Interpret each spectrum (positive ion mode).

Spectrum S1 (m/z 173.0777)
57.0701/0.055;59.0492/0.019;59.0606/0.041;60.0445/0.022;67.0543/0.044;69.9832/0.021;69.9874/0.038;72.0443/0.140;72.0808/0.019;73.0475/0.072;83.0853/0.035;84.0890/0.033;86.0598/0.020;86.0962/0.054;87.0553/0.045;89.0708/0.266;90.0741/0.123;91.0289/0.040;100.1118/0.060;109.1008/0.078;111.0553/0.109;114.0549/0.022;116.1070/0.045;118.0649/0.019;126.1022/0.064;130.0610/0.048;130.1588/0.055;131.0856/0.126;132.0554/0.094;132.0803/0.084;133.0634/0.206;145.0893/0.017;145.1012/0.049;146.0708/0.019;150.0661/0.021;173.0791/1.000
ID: Fragments with one fitting formula: 114.0549 C5H8NO2+, 111.0553 C5H7N2O+, 91.0289 C5H3N2+, 59.0492 C3H7O+, 57.0701 C4H9+. Retention 588 s.

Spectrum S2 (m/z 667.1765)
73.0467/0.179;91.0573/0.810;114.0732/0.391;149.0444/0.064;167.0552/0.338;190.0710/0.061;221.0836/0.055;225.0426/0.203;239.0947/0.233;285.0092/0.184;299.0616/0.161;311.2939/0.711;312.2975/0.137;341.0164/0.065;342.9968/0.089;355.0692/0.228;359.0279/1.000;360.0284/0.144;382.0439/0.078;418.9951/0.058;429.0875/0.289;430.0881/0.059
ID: Likely siloxane background ion. Retention 573 s.

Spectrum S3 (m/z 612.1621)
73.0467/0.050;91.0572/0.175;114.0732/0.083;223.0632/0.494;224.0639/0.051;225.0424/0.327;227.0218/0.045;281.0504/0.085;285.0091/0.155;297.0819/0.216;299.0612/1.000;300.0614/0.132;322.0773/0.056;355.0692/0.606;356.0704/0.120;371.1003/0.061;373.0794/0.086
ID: Likely siloxane background ion. Retention 589 s.

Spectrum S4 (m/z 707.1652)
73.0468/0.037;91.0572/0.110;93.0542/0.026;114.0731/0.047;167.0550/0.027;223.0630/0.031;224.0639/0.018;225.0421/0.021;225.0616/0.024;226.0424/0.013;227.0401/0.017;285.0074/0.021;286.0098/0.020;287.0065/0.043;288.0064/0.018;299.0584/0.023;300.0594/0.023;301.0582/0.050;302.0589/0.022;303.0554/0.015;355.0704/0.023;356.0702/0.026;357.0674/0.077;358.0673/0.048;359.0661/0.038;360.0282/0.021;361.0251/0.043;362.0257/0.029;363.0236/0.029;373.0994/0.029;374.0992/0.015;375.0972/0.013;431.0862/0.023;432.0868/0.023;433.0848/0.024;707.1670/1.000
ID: Fragments with one fitting formula: 93.0542 C3H9O3+. Retention 572 s.

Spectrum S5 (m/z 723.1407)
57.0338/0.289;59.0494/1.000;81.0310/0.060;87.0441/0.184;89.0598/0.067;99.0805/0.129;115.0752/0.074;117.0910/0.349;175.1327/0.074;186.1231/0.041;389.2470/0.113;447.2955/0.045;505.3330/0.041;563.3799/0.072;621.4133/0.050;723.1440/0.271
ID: Fragments with one fitting formula: 117.0910 C6H13O2+, 115.0752 C6H11O2+, 99.0805 C6H11O+, 89.0598 C4H9O2+, 87.0441 C4H7O2+, 59.0494 C3H7O+, 57.0338 C3H5O+. Retention 574 s.

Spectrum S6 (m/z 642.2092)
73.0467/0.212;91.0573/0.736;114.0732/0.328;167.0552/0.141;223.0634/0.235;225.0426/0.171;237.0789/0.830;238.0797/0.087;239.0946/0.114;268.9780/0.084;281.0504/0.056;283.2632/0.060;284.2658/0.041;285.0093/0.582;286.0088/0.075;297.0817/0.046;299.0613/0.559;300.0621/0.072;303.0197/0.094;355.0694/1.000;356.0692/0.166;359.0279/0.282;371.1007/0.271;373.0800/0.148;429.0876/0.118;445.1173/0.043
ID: Likely siloxane background ion. Retention 589 s.

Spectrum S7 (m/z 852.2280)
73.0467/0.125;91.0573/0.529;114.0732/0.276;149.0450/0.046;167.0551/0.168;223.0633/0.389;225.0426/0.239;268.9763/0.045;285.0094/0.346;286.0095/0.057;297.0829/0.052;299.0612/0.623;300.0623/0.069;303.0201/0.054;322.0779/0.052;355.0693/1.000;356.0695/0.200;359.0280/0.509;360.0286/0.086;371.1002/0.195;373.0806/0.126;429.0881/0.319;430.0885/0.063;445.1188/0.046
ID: Likely siloxane background ion. Retention 583 s.

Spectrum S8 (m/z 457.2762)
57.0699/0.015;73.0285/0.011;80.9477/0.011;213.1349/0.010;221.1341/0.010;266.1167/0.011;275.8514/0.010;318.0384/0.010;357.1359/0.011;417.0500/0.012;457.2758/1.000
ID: Best ion formula, uncertain: C28H41O3S+. A better scan would help confirm this. Retention 588 s.

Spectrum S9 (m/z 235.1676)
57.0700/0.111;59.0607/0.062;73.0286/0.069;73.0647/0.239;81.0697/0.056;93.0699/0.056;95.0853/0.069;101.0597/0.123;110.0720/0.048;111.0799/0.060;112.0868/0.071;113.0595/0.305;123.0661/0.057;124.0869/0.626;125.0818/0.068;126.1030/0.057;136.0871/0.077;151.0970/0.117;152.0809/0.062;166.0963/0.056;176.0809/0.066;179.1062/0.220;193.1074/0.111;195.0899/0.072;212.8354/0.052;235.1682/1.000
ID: Precursor loses C4H8 to 179.1062. Fragments with one fitting formula: 136.0871 C7H10N3+, 125.0818 C5H9N4+, 124.0869 C6H10N3+, 123.0661 C5H7N4+, 113.0595 C6H9O2+, 112.0868 C5H10N3+, 111.0799 C7H11O+, 101.0597 C5H9O2+, 95.0853 C7H11+, 93.0699 C7H9+, 81.0697 C6H9+, 73.0647 C4H9O+, 73.0286 C3H5O2+, 59.0607 C2H7N2+, 57.0700 C4H9+. Retention 582 s.

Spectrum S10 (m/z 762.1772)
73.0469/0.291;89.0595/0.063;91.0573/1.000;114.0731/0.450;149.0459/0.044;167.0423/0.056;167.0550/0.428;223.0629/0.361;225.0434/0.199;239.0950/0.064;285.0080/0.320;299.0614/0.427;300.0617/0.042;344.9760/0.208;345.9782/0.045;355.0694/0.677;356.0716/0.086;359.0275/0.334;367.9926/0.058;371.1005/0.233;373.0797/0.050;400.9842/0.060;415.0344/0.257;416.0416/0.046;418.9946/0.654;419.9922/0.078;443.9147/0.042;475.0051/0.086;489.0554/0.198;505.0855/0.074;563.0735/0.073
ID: Likely siloxane background ion. Retention 580 s.

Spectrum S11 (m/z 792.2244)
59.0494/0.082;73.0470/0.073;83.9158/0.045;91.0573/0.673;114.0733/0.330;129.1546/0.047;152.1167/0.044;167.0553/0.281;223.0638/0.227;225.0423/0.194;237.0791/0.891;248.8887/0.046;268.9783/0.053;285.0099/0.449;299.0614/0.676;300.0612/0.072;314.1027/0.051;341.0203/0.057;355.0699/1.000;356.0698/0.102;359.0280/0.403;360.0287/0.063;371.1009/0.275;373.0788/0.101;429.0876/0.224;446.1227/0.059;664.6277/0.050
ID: Likely siloxane background ion. Retention 584 s.

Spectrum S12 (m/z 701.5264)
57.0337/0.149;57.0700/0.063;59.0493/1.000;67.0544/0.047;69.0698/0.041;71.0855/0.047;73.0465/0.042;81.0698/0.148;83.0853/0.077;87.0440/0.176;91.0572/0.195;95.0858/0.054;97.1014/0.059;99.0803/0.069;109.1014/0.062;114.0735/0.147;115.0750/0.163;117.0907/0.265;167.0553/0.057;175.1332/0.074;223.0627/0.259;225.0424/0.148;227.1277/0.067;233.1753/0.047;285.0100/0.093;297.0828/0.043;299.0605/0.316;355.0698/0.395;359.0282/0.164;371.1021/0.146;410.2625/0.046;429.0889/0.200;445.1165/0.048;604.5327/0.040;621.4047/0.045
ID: Fragments with one fitting formula: 117.0907 C6H13O2+, 115.0750 C6H11O2+, 109.1014 C8H13+, 99.0803 C6H11O+, 97.1014 C7H13+, 95.0858 C7H11+, 87.0440 C4H7O2+, 83.0853 C6H11+, 81.0698 C6H9+, 59.0493 C3H7O+, 57.0700 C4H9+, 57.0337 C3H5O+. Retention 585 s.

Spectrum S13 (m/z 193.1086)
58.0653/0.318 [C3H8N+ (loss of C6H5N3O)];59.0605/0.193 [C2H7N2+ (loss of C7H6N2O)];67.0543/0.219 [C5H7+ (loss of C4H6N4O)];81.0697/0.324 [C6H9+ (loss of C3H4N4O)];93.0697/0.250 [C7H9+ (loss of C2H4N4O)];95.0854/0.497 [C7H11+ (loss of C2H2N4O)];105.0698/0.255;109.0757/0.314 [C6H9N2+ (loss of C3H4N2O)];109.1011/0.314;110.0712/0.579 [C5H8N3+ (loss of C4H5NO)];111.0792/0.239;111.0914/0.326 [C6H11N2+ (loss of C3H2N2O)];112.0868/0.355 [C5H10N3+ (loss of C4H3NO)];119.0489/0.249;119.0853/0.312;122.0709/0.233 [C6H8N3+ (loss of C3H5NO)];124.0866/0.348 [C6H10N3+ (loss of C3H3NO)];133.1010/0.349;134.0711/0.227 [C7H8N3+ (loss of C2H5NO)];135.0441/0.874;135.1167/0.244;147.1168/0.220;149.0596/0.194;149.0820/0.258 [C7H9N4+ (loss of C2H4O)];149.1325/0.201;150.1026/0.400 [C8H12N3+ (loss of HNCO)];151.0610/0.201 [C6H7N4O+ (loss of C3H6)];151.0977/0.968 [C7H11N4+ (loss of C2H2O)];152.0815/0.702 [C7H10N3O+ (loss of C2H3N)];153.1132/0.223;161.0589/0.346 [C8H7N3O+•];165.1133/0.198 [C8H13N4+ (loss of CO)];175.0974/0.207 [C9H11N4+ (loss of H2O)];175.1480/1.000;176.0821/0.325 [C9H10N3O+ (loss of NH3)];193.1087/0.734 [C9H13N4O+ (precursor)]
ID: Best ion formula, uncertain: C9H13N4O+. Retention 579 s.

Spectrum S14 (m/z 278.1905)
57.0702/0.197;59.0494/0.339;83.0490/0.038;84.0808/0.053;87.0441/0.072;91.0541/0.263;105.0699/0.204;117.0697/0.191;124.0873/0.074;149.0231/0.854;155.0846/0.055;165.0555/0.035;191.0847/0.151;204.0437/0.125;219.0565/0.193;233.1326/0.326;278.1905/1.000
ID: Ion formula C20H24N+; adduct and structure open. Retention 576 s.

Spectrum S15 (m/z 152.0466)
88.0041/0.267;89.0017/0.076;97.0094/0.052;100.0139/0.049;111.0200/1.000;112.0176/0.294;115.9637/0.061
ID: Ranked ion formulas (unconfirmed): C9H7NNa+ (37% of fragment height). Retention 569 s.

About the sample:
Mass spectrometer: Q Exactive
Method: C18 positive ESI Q Exactive Plus
Run type: blank
Dataset: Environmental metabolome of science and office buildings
Keywords: built environment
Accession: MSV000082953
